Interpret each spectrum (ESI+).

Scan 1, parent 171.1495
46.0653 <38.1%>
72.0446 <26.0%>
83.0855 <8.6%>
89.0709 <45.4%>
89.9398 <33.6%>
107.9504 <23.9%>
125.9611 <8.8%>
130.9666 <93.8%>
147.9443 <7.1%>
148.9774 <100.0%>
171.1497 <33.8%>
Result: Best ion formula, uncertain: C9H19N2O+. Some main peaks are unassigned, so the spectrum may be mixed. RT = 2.0 min CE 30.

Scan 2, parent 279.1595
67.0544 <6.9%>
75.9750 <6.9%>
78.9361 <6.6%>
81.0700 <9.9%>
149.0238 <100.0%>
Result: Ion C16H23O4+, likely [M+H]+ of C16H22O4; structure open. (p = 0.83). RT = 2.0 min CE 30.
Candidates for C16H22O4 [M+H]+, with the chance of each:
- 0.30 Dibutyl phthalate, CCCCOC(=O)c1ccccc1C(=O)OCCCC
- 0.03 Octyl hydrogen phthalate, CCCCCCCCOC(=O)c1ccccc1C(=O)O
- 0.67 not listed
Annotated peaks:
- m/z 67.0544 C5H7+
- m/z 81.0700 C6H9+
- m/z 149.0238 C8H5O3+

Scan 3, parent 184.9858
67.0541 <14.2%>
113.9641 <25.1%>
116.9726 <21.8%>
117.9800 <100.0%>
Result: Reads as inorganic or metal-containing ion. (p = 0.65). RT = 2.0 min CE 30.

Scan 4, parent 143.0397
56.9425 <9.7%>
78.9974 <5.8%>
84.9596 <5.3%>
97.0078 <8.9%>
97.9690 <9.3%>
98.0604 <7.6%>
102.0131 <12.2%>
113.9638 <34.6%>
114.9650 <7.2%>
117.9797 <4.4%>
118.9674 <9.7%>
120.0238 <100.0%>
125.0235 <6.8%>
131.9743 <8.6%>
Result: Fragments with one fitting formula: 98.0604 C5H8NO+. The spectrum may be mixed. RT = 2.0 min CE 30.

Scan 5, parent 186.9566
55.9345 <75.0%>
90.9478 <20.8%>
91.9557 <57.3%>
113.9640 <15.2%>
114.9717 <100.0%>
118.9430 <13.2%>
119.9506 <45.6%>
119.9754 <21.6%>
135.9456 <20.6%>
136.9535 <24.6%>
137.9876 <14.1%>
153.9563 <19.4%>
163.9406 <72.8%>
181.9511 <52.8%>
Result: Reads as inorganic or metal-containing ion. (p = 0.80). RT = 2.0 min CE 30.

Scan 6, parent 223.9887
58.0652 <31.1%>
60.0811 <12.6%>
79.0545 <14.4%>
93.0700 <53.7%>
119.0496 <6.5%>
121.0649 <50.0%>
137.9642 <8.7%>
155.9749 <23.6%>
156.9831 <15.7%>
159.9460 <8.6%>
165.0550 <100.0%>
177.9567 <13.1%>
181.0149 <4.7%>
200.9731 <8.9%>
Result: Not annotated. The spectrum may be mixed. RT = 2.0 min CE 30.

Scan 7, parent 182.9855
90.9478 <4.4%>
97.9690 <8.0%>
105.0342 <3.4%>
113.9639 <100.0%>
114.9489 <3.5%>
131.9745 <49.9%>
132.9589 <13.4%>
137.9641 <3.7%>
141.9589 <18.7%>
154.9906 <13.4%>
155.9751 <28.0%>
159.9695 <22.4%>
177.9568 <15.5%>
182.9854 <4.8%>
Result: Reads as inorganic or metal-containing ion. (p = 0.80). RT = 2.0 min CE 30.

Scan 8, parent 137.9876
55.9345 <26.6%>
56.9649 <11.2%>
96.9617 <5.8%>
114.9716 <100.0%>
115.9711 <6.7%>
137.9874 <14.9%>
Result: Reads as inorganic or metal-containing ion. (p = 0.80). RT = 2.0 min CE 30.

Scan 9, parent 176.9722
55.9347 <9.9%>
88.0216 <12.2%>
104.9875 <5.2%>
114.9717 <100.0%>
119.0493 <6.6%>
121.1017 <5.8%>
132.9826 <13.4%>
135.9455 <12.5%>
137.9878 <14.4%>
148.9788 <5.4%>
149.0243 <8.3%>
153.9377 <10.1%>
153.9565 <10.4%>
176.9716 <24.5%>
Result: Reads as inorganic or metal-containing ion. (p = 0.80). RT = 2.0 min CE 30.

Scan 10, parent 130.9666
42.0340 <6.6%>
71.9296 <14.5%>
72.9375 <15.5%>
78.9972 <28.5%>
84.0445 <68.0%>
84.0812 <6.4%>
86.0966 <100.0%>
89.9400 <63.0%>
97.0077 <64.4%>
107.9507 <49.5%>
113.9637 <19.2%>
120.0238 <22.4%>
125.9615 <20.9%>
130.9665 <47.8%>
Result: Unassigned. RT = 2.0 min CE 30.

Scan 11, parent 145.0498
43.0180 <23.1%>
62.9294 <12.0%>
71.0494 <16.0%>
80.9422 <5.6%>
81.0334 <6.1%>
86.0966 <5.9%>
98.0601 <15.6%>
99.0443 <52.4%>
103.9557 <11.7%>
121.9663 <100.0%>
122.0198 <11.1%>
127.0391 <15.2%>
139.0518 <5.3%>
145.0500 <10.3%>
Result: Composition C6H9O4+; not identified further. Some main peaks are unassigned, so the spectrum may be mixed. RT = 2.0 min CE 30.

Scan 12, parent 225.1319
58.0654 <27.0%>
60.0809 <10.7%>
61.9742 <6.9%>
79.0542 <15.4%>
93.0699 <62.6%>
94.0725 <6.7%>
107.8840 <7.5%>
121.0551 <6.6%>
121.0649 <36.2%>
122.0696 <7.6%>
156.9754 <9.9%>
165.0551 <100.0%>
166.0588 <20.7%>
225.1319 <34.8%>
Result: Composition C12H18NO3+; not identified further. What was isolated is the M+1 isotope of that ion. (p = 0.98). RT = 2.0 min CE 30.

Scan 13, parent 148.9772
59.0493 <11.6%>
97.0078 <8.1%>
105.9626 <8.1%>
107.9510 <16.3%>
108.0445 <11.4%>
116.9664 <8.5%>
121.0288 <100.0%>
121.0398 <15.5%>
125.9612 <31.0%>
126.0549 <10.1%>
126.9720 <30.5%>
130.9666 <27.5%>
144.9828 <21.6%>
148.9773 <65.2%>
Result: Probably not a sample metabolite as such: iron adduct ion, FeC3H6N2Na+. A better scan would help confirm this. (p = 0.94). RT = 2.0 min CE 30.

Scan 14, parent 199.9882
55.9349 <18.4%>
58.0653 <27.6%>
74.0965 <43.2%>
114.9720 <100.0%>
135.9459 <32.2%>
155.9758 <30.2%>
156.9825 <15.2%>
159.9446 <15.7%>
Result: Reads as inorganic or metal-containing ion. (p = 0.80). RT = 2.0 min CE 30.

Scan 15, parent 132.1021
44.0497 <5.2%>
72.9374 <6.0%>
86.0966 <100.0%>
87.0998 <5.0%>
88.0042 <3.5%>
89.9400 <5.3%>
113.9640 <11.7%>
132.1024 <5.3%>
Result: [M+H]+ of C6H13NO2; a weak lead is Leucine, CC(C)CC(N)C(=O)O or something close to it. (p = 0.61) The spectrum may be mixed. RT = 2.0 min CE 30.
Candidates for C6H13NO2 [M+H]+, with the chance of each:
- 0.61 Leucine, CC(C)CC(N)C(=O)O
- 0.07 Isoleucine, CCC(C)C(N)C(=O)O
- 0.32 not listed
Annotated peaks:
- m/z 44.0497 C2H6N+ (loss of C4H8O2)
- m/z 86.0966 C5H12N+ (loss of CH2O2)
- m/z 132.1024 C6H14NO2+ (precursor)

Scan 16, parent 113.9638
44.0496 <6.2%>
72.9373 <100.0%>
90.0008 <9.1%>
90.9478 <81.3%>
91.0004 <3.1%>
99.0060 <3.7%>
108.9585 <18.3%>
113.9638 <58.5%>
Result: Probably not a sample metabolite as such: iron adduct ion, FeC2H4NO+. (p = 0.97). RT = 2.0 min CE 30.

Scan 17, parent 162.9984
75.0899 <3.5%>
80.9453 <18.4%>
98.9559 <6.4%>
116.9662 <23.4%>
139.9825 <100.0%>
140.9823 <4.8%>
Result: Reads as inorganic or metal-containing ion. (p = 0.80). RT = 2.0 min CE 30.

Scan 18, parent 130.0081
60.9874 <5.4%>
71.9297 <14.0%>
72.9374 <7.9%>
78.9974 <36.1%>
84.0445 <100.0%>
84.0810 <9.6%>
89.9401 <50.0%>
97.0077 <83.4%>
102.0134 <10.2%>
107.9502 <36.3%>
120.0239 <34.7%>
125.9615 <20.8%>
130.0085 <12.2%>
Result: Unknown. The spectrum may be mixed. RT = 2.0 min CE 30.

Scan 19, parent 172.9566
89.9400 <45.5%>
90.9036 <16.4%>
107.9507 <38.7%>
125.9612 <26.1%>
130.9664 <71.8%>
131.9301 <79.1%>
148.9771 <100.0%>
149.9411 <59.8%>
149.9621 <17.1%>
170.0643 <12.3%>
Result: Reads as inorganic or metal-containing ion. (p = 0.80) The spectrum may be mixed. RT = 2.0 min CE 30.

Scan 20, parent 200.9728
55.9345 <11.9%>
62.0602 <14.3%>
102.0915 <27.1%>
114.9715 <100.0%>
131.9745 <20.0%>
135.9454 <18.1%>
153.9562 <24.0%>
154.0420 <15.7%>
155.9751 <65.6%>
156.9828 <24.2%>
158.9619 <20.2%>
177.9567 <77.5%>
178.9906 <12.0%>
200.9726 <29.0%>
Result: Reads as inorganic or metal-containing ion. (p = 0.80). RT = 2.0 min CE 30.

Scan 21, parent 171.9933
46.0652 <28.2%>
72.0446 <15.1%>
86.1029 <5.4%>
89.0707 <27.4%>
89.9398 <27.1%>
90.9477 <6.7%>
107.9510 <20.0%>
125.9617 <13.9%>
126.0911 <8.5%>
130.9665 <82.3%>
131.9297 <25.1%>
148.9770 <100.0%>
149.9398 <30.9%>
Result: Reads as inorganic or metal-containing ion. (p = 0.80). RT = 2.0 min CE 30.

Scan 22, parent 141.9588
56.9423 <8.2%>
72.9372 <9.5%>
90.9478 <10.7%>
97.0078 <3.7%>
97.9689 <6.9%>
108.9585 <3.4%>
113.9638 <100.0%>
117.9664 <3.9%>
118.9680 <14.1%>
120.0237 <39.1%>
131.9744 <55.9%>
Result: Reads as inorganic or metal-containing ion. (p = 0.80). RT = 2.0 min CE 30.

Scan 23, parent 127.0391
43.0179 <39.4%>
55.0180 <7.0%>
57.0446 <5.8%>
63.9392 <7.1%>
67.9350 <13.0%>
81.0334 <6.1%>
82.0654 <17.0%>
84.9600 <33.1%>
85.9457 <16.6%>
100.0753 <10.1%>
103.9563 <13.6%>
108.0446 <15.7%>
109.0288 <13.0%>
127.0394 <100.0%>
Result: Composition C6H7O3+; not identified further. The spectrum may be mixed. RT = 2.0 min CE 30.

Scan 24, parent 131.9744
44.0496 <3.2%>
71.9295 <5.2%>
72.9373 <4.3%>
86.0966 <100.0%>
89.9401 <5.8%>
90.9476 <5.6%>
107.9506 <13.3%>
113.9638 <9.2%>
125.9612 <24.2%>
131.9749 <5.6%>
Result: Probably not a sample metabolite as such: iron adduct ion, FeC2H6NO2+. A better scan would help confirm this. (p = 0.95). RT = 2.0 min CE 30.

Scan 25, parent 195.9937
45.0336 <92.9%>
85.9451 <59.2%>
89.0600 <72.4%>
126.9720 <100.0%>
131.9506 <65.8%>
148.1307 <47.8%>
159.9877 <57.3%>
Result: Reads as inorganic or metal-containing ion. A better scan would help confirm this. (p = 0.78). RT = 2.0 min CE 30.

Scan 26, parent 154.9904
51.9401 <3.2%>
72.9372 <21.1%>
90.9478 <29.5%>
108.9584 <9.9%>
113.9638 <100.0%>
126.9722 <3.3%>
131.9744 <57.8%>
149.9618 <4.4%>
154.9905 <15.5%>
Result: Reads as inorganic or metal-containing ion. (p = 0.80). RT = 2.0 min CE 30.

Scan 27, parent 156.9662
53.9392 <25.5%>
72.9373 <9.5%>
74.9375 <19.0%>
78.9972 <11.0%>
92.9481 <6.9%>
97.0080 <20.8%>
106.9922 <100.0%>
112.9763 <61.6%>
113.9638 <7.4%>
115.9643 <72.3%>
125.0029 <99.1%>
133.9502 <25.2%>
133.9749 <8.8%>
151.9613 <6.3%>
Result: Reads as inorganic or metal-containing ion. (p = 0.80). RT = 2.0 min CE 30.

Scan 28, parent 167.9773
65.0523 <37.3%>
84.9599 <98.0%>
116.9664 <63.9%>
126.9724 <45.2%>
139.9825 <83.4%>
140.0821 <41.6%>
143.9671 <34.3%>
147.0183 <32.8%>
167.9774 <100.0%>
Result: Reads as inorganic or metal-containing ion. (p = 0.80). RT = 2.0 min CE 30.

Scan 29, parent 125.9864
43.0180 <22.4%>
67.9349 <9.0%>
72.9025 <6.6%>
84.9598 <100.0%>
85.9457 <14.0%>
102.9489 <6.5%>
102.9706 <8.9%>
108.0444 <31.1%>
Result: Reads as inorganic or metal-containing ion. (p = 0.80). RT = 2.0 min CE 30.

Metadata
MS platform: Thermo Orbitrap Exploris 120
Sample metadata: treatment: psychrophilic isolate inoculated, 6.5 C for 10 days; method: positive ion mode; material: sterilized milk culture; strain: isolate B61; group: psychrophile; chromatography: Reversed phase; ACQUITY UPLC HSS T3 (150 x 2.1mm,1.8um)
Title: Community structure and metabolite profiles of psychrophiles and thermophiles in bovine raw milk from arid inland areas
